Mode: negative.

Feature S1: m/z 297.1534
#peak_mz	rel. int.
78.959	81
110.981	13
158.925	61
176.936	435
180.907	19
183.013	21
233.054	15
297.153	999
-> Reads as inorganic or metal-containing ion.

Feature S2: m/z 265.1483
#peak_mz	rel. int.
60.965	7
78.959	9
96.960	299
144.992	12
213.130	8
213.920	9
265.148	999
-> Likely Dodecyl sulfate, CCCCCCCCCCCCOS(=O)(=O)O or a close isomer (C12H26O4S, [M-H]-).
Candidates for C12H26O4S [M-H]-, with the chance of each: Dodecyl sulfate, CCCCCCCCCCCCOS(=O)(=O)O (0.82); not listed (0.18)
Assigned peaks: m/z 265.148 C12H25O4S- precursor; m/z 96.960 HO4S-

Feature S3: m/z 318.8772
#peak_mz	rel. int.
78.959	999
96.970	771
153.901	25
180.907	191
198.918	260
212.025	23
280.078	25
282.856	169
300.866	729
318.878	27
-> Reads as inorganic or metal-containing ion.

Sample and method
Source: Homo sapiens
Acquired on: Thermo Q Exactive Orbitrap
Study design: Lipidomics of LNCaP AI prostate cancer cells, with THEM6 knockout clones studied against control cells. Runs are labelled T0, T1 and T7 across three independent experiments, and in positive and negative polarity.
Sample: extract: butanol-methanol (1:1); strain: LNCaP AI; method: negative polarity, reversed-phase C18; material: LNCaP AI cells; chromatography: Reversed phase; Acquity CSH C18 (100 x 2.1mm, 1.7um)
Data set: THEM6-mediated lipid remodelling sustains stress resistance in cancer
